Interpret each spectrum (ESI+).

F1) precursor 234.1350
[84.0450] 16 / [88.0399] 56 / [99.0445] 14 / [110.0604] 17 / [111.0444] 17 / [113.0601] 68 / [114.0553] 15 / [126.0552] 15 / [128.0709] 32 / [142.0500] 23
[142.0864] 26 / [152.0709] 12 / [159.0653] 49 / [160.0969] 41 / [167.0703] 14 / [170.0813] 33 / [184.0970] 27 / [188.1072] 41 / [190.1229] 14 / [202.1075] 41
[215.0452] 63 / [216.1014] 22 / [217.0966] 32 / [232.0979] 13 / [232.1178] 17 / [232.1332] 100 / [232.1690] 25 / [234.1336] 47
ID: Tentative composition C10H20NO5+. (p = 0.56). Retention 2.6 min.
Assigned peaks: 84.0450 = C4H6NO+ (C6H14O4 lost); 88.0399 = C3H6NO2+ (C7H14O3 lost); 99.0445 = C5H7O2+ (C5H13NO3 lost); 110.0604 = C6H8NO+ (C4H12O4 lost); 111.0444 = C6H7O2+ (C4H13NO3 lost); 113.0601 = C6H9O2+ (C4H11NO3 lost); 114.0553 = C5H8NO2+ (C5H12O3 lost); 126.0552 = C6H8NO2+ (C4H12O3 lost); 128.0709 = C6H10NO2+ (C4H10O3 lost); 142.0864 = C7H12NO2+ (C3H8O3 lost); 152.0709 = C8H10NO2+ (C2H10O3 lost); 159.0653 = C7H11O4+ (C3H9NO lost); 160.0969 = C7H14NO3+ (C3H6O2 lost); 167.0703 = C9H11O3+ (CH9NO2 lost); 170.0813 = C8H12NO3+ (C2H8O2 lost); 184.0970 = C9H14NO3+ (CH6O2 lost); 202.1075 = C9H16NO4+ (CH4O lost); 234.1336 = C10H20NO5+ precursor

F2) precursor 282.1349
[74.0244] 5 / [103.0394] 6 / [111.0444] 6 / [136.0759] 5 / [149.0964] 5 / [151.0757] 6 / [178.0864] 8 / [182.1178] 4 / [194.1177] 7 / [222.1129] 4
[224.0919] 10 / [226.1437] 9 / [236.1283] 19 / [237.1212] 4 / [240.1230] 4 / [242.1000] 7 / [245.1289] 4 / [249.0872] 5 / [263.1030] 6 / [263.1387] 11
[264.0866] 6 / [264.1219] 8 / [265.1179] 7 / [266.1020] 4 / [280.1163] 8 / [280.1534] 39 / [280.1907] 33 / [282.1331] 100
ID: Likely formula C14H19NO5 ([M+H]+, ion C14H20NO5+). Retention 2.5 min.

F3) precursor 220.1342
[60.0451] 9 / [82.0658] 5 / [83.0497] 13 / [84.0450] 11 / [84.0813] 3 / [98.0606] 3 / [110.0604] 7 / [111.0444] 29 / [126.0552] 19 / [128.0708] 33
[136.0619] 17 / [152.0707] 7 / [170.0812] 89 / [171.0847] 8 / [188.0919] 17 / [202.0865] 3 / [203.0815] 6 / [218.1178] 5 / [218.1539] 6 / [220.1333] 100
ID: Likely formula C13H17NO2 ([M+H]+, ion C13H18NO2+). Retention 2.5 min.

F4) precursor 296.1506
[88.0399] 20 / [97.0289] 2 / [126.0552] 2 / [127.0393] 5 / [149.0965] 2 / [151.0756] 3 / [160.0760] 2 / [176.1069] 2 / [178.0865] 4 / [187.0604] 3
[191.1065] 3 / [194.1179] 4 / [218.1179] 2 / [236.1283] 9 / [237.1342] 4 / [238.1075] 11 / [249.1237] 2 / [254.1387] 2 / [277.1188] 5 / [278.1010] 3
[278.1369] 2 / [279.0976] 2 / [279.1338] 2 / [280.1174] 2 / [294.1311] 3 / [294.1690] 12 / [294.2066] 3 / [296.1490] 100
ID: Tentative composition C15H22NO5+. The call may need more than this one scan. (p = 0.53). Retention 2.5 min.
Assigned peaks: 88.0399 = C3H6NO2+; 97.0289 = C5H5O2+ (C10H17NO3 lost); 126.0552 = C6H8NO2+ (C9H14O3 lost); 127.0393 = C6H7O3+ (C9H15NO2 lost); 149.0965 = C10H13O+ (C5H9NO4 lost); 151.0756 = C9H11O2+ (C6H11NO3 lost); 160.0760 = C10H10NO+ (C5H12O4 lost); 176.1069 = C11H14NO+ (C4H8O4 lost); 178.0865 = C10H12NO2+ (C5H10O3 lost); 187.0604 = C8H11O5+ (C7H11N lost); 191.1065 = C12H15O2+ (C3H7NO3 lost); 194.1179 = C11H16NO2+ (C4H6O3 lost); 218.1179 = C13H16NO2+ (C2H6O3 lost); 236.1283 = C13H18NO3+ (C2H4O2 lost); 238.1075 = C12H16NO4+ (C3H6O lost); 254.1387 = C13H20NO4+ (C2H2O lost); 280.1174 = C14H18NO5+ (CH4 lost); 296.1490 = C15H22NO5+ precursor

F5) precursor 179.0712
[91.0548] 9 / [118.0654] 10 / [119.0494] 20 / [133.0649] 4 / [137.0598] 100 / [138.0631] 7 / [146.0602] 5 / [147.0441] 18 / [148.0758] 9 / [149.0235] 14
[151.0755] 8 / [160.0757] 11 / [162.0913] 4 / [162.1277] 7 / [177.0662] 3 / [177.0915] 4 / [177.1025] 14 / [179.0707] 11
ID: Likely formula C10H10O3 ([M+H]+, ion C10H11O3+). (p = 0.78). Retention 2.5 min.
Assigned peaks: 91.0548 = C7H7+ (C3H4O3 lost); 119.0494 = C8H7O+ (C2H4O2 lost); 133.0649 = C9H9O+ (CH2O2 lost); 137.0598 = C8H9O2+ (C2H2O lost); 147.0441 = C9H7O2+ (CH4O lost); 149.0235 = C8H5O3+ (C2H6 lost); 151.0755 = C9H11O2+ (CO lost); 179.0707 = C10H11O3+ precursor

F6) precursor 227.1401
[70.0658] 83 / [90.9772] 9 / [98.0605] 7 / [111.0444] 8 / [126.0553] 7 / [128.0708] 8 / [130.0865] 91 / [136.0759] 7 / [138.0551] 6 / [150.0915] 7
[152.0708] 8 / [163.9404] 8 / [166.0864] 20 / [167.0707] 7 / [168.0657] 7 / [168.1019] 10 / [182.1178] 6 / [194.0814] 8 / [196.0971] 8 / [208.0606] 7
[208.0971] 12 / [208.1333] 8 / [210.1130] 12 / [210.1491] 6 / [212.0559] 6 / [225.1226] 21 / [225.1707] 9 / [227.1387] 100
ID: Likely formula C11H18N2O3 ([M+H]+, ion C11H19N2O3+). (p = 0.78). Retention 2.5 min.
Assigned peaks: 70.0658 = C4H8N+ (C7H11NO3 lost); 98.0605 = C5H8NO+ (C6H11NO2 lost); 111.0444 = C6H7O2+ (C5H12N2O lost); 126.0553 = C6H8NO2+ (C5H11NO lost); 128.0708 = C6H10NO2+ (C5H9NO lost); 130.0865 = C6H12NO2+ (C5H7NO lost); 136.0759 = C8H10NO+ (C3H9NO2 lost); 138.0551 = C7H8NO2+ (C4H11NO lost); 150.0915 = C9H12NO+ (C2H7NO2 lost); 152.0708 = C8H10NO2+ (C3H9NO lost); 166.0864 = C9H12NO2+ (C2H7NO lost); 167.0707 = C9H11O3+ (C2H8N2 lost); 168.0657 = C8H10NO3+ (C3H9N lost); 168.1019 = C9H14NO2+ (C2H5NO lost); 182.1178 = C10H16NO2+ (CH3NO lost); 196.0971 = C10H14NO3+ (CH5N lost); 210.1130 = C11H16NO3+ (NH3 lost); 227.1387 = C11H19N2O3+ precursor

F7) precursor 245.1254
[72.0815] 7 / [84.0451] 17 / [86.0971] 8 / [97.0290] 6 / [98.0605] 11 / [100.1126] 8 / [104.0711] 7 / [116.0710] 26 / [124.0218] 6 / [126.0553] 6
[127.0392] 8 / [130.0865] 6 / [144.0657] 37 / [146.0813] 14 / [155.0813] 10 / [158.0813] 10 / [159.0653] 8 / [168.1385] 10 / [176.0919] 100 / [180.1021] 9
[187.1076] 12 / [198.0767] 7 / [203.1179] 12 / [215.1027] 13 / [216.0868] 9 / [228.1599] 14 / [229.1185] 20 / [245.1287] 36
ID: Formula candidates: C9H17N4O4+ (77% of fragment height). By mass alone: 146.0813 C6H12NO3+, 144.0657 C6H10NO3+, 116.0710 C5H10NO2+, 104.0711 C4H10NO2+, 100.1126 C6H14N+, 98.0605 C5H8NO+, 97.0290 C5H5O2+, 86.0971 C5H12N+, 84.0451 C4H6NO+, 72.0815 C4H10N+. Often a marker: 84.0451 (glutamate or glutamine fragment); isomers are possible. Retention 2.5 min.

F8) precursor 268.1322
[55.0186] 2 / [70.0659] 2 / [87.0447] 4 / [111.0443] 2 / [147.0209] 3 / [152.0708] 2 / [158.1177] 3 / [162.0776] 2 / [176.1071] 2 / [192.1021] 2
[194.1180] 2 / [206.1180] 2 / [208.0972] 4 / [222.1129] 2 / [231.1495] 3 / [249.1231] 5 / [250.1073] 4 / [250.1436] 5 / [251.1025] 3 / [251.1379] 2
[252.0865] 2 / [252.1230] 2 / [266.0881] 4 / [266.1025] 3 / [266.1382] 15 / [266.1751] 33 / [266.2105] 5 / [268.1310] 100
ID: By mass alone: 87.0447 C4H7O2+, 70.0659 C4H8N+, 55.0186 C3H3O+. Retention 2.5 min.

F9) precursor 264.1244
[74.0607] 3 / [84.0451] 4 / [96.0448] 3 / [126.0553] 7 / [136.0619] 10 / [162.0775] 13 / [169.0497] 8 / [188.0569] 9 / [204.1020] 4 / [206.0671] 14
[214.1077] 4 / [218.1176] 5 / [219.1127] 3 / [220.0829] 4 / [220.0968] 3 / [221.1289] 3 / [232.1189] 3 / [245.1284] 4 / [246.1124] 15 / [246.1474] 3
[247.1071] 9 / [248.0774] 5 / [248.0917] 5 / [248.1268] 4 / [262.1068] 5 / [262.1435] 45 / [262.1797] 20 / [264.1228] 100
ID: Tentative composition C14H18NO4+. This ion alone may not settle the call. Retention 2.5 min.

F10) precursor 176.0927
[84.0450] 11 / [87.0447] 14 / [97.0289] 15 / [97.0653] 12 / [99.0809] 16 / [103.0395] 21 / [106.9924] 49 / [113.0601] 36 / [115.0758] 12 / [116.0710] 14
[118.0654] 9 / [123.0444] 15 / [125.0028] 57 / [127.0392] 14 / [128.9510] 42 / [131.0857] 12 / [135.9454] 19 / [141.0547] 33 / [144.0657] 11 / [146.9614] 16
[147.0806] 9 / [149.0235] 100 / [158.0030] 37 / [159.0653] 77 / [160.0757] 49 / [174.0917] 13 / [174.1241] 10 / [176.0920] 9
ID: Tentative composition C7H14NO4+. Retention 2.5 min.

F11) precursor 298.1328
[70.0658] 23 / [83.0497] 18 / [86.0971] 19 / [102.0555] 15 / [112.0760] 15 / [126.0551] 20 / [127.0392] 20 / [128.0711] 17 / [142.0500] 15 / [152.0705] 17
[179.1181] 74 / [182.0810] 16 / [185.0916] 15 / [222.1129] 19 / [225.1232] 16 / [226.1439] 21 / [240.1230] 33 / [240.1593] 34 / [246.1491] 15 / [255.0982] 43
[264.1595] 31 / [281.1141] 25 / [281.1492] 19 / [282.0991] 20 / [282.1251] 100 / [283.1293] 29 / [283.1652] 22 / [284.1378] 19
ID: By mass alone: 128.0711 C6H10NO2+, 102.0555 C4H8NO2+, 86.0971 C5H12N+, 83.0497 C5H7O+, 70.0658 C4H8N+. Often a marker: 86.0971 (leucine or isoleucine immonium), 70.0658 (proline immonium); isomers are possible. Retention 2.5 min.

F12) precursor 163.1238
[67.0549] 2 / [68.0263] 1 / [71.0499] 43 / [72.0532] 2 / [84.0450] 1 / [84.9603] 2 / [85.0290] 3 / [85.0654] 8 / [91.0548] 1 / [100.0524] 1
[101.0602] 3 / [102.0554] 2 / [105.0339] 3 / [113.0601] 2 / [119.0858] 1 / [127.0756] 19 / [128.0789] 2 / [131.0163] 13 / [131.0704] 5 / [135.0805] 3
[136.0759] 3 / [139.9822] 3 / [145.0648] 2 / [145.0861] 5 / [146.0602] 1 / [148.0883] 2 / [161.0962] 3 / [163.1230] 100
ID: By mass alone: 67.0549 C5H7+. Retention 2.5 min.

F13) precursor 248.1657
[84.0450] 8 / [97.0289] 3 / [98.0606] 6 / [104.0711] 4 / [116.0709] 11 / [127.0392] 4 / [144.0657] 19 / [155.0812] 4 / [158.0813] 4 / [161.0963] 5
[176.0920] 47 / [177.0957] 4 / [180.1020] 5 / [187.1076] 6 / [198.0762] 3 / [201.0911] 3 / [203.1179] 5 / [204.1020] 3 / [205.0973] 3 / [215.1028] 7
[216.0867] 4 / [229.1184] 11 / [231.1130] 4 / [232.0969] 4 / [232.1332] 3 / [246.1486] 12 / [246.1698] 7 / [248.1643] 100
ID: Precursor loses C5H8 to 180.1020. By mass alone: 116.0709 C5H10NO2+, 104.0711 C4H10NO2+, 98.0606 C5H8NO+, 97.0289 C5H5O2+, 84.0450 C4H6NO+. Often a marker: 84.0450 (glutamate or glutamine fragment); isomers are possible. Retention 2.5 min.

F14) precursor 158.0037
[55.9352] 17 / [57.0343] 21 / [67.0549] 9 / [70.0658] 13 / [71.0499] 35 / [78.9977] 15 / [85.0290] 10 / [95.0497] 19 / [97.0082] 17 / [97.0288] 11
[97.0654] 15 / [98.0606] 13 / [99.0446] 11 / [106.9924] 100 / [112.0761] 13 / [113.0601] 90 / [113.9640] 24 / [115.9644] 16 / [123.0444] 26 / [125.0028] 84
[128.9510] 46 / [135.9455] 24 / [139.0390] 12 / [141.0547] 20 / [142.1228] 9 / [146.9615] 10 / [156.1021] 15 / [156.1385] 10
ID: Likely inorganic or metal-containing ion. A better scan would help confirm this. (p = 0.78). Retention 2.5 min.

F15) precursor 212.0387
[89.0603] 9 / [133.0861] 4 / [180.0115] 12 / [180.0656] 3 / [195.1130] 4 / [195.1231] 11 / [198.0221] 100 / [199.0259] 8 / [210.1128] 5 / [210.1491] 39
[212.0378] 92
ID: Tentative composition C9H10NO3S+. (p = 0.54). Retention 2.5 min.
Assigned peaks: 180.0115 = C8H6NO2S+ (CH4O lost); 198.0221 = C8H8NO3S+ (CH2 lost); 212.0378 = C9H10NO3S+ precursor

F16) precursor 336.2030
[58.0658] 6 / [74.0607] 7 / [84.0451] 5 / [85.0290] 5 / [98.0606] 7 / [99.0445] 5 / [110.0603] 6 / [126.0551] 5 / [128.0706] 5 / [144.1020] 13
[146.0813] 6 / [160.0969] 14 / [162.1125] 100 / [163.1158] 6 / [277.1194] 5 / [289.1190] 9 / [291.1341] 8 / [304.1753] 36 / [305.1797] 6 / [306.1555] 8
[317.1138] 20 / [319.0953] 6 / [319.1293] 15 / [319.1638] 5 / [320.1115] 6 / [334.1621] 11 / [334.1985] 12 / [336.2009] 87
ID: Formula candidates: C15H30NO7+ (56% of fragment height). Precursor loses CH4O to 304.1753. By mass alone: 146.0813 C6H12NO3+, 99.0445 C5H7O2+, 98.0606 C5H8NO+, 74.0607 C3H8NO+, 58.0658 C3H8N+. Retention 2.5 min.

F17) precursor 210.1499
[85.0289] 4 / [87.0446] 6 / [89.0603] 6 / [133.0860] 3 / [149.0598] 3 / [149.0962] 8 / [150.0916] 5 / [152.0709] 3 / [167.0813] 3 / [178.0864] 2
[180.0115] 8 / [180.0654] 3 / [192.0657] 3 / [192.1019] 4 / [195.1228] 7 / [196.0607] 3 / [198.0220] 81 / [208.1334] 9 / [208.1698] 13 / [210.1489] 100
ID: Tentative composition C12H20NO2+. Retention 2.5 min.

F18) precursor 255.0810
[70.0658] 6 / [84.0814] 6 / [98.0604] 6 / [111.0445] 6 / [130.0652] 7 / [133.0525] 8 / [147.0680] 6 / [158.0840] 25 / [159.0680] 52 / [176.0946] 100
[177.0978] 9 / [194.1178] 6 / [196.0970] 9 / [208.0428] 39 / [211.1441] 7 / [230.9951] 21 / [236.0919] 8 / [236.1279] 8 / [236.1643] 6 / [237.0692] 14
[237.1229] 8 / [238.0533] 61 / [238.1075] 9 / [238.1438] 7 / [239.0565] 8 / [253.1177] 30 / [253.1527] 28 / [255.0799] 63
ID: Likely formula C11H14N2O3S ([M+H]+, ion C11H15N2O3S+). (p = 0.84). Retention 2.5 min.
Assigned peaks: 70.0658 = C4H8N+ (C7H7NO3S lost); 84.0814 = C5H10N+ (C6H5NO3S lost); 98.0604 = C5H8NO+ (C6H7NO2S lost); 111.0445 = C6H7O2+ (C5H8N2OS lost); 130.0652 = C9H8N+ (C2H7NO3S lost); 158.0840 = C10H10N2+•; 159.0680 = C10H9NO+•; 176.0946 = C10H12N2O+•; 196.0970 = C10H14NO3+ (CHNS lost); 208.0428 = C10H10NO2S+ (CH5NO lost); 237.0692 = C11H13N2O2S+ (H2O lost); 238.0533 = C11H12NO3S+ (NH3 lost); 255.0799 = C11H15N2O3S+ precursor

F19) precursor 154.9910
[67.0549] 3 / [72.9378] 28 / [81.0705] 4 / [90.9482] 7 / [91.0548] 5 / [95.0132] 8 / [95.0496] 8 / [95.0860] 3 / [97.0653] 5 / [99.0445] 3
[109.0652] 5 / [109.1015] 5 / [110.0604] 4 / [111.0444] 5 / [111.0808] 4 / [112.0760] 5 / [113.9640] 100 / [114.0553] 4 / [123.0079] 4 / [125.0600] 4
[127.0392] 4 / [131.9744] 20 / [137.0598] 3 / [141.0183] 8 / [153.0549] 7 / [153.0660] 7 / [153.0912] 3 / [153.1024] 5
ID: Likely iron adduct ion: FeC4H7N2O+. (p = 0.89). Retention 2.5 min.

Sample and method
Listed for the study as a whole: Synechococcus, environmental samples
MS platform: Q Exactive HF-X
Preparation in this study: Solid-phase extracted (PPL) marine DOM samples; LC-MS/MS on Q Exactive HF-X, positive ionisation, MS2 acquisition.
Run details: method: positive mode, MS2, Q Exactive HF-X
Study: DOM Interlab-LCMS 2021 - lab 18
Repository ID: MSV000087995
